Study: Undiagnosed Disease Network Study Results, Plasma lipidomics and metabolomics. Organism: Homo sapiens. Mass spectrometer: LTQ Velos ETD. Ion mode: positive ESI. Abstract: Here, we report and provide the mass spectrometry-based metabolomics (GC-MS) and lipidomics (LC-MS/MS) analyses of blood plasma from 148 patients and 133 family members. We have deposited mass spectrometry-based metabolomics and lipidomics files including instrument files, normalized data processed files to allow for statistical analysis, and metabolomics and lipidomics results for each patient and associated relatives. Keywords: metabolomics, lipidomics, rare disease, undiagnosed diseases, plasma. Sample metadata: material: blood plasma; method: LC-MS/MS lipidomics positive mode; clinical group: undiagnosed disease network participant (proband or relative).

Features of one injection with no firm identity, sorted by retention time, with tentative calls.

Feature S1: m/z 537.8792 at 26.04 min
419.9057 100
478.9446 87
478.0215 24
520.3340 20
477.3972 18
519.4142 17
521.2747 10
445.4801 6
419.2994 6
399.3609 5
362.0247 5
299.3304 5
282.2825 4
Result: Reads as inorganic or metal-containing ion. A better scan would help confirm this. (p = 0.76)

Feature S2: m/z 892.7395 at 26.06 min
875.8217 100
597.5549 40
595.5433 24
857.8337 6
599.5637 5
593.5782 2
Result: Best ion formula, uncertain: C57H98NO6+. Much of the strong signal is not assigned to this ion.

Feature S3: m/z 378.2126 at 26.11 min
113.0602 100 C6H9O2+
97.0643 99 C6H9O+
335.8313 81
99.0443 81 C5H7O2+
123.0811 72 C8H11O+
141.0919 67 C8H13O2+
95.0853 47 C7H11+
157.0855 47 C8H13O3+
154.0345 46 C3H8NO6+
90.9261 45
195.9421 44
97.8873 44
Result: Best ion formula, uncertain: C17H32NO8+. This spectrum alone may not be enough to confirm it. (p = 0.70)

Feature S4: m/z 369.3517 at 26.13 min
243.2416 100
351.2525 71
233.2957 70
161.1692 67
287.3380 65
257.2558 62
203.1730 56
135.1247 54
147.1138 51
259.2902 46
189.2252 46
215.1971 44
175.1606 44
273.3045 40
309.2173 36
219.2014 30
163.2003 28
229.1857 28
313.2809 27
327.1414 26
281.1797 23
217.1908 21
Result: Ion formula C27H45+; adduct and structure open. A better scan would help confirm this.

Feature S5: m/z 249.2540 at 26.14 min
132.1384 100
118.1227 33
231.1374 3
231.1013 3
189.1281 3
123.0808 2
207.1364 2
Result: Low-mass fragments fit 132.1384 C7H18NO+, 118.1227 C6H16NO+. No confident formula. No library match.

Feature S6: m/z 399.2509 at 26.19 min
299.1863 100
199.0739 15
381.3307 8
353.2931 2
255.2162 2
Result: Ion formula C18H40O7P+; adduct and structure open. A better scan would help confirm this.

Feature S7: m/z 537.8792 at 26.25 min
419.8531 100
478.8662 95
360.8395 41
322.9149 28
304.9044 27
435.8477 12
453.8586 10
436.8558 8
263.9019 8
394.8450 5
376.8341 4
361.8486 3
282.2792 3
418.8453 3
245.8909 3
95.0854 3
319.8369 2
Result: Reads as inorganic or metal-containing ion. (p = 0.80)

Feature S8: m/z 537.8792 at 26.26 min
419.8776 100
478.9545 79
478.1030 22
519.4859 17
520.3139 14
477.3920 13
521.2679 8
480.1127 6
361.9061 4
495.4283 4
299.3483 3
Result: Reads as inorganic or metal-containing ion. (p = 0.80)

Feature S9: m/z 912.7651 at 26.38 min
601.5191 100 C39H69O4+
184.0737 15 C9H12O4+•
95.0853 10 C7H11+
135.1171 7 C10H15+
265.2514 7
109.1013 5 C8H13+
121.1014 4 C9H13+
291.2313 4 C19H31O2+
123.1169 4 C9H15+
Result: Best ion formula, uncertain: C57H102NO7+.

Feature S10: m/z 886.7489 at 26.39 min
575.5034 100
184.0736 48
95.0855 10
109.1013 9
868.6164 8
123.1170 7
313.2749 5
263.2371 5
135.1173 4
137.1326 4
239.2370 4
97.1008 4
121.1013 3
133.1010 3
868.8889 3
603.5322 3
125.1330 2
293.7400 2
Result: Low-mass fragments fit 123.1170 C9H15+, 109.1013 C8H13+, 95.0855 C7H11+. No confident formula. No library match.

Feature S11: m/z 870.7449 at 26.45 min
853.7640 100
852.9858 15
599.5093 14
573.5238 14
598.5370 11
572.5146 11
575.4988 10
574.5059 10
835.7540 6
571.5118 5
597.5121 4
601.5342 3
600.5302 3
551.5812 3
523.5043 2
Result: Ion formula C55H98NO6+; adduct and structure open. The selected precursor is its M+2 isotope peak.

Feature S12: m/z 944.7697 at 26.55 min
599.5114 100
927.7750 48
647.5396 25 C44H71O3+
623.5184 7 C45H67O+
601.5156 4
597.5616 4 C41H73O2+
909.7584 4
311.2449 3
337.3043 3
600.2007 2
Result: Best ion formula, uncertain: C61H102NO6+. (p = 0.80)

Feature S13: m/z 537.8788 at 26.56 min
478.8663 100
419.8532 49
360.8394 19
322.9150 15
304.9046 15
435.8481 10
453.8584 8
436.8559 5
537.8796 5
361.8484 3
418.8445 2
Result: Reads as inorganic or metal-containing ion. (p = 0.80)

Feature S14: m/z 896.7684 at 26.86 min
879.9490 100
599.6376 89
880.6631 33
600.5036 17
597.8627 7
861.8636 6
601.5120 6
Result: Best ion formula, uncertain: C57H102NO6+. Much of the strong signal is not assigned to this ion.

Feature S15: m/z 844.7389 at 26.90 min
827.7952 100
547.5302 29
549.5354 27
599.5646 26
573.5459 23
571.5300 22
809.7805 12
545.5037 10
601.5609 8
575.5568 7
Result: Ion formula C53H98NO6+; adduct and structure open. A better scan would help confirm this.

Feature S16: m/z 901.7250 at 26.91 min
621.5217 100
623.5463 10
619.5113 10 C42H67O3+
622.5002 8
883.9022 7
599.5505 6
884.9106 4
Result: Best ion formula, uncertain: C57H98NaO6+. (p = 0.56)

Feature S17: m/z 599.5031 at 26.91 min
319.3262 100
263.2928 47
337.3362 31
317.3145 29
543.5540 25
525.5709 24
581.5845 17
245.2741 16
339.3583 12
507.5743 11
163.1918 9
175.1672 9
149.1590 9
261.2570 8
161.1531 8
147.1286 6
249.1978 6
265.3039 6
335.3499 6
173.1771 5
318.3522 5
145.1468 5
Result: Best ion formula, uncertain: C39H67O4+.

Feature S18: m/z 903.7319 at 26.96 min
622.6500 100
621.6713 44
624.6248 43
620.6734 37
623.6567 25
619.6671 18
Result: Best ion formula, uncertain: C57H98NaO6+. The selected precursor is its M+2 isotope peak.

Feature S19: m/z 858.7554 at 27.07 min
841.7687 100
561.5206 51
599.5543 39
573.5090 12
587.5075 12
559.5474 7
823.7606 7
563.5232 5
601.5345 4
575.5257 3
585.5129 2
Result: Ion formula C54H100NO6+; adduct and structure open. A better scan would help confirm this. Much of the strong signal is not assigned to this ion.

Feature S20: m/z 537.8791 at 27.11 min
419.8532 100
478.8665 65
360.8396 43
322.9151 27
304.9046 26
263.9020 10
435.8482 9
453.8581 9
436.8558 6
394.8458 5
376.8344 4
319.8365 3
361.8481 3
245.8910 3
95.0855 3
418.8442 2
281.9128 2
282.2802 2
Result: Reads as inorganic or metal-containing ion. (p = 0.80)

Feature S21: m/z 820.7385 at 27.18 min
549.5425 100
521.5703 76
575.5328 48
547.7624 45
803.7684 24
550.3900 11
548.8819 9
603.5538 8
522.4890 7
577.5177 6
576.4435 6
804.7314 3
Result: Best ion formula, uncertain: C51H98NO6+.

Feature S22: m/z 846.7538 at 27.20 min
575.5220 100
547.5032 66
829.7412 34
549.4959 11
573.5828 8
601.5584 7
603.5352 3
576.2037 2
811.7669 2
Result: Ion formula C53H100NO6+; adduct and structure open. A better scan would help confirm this.
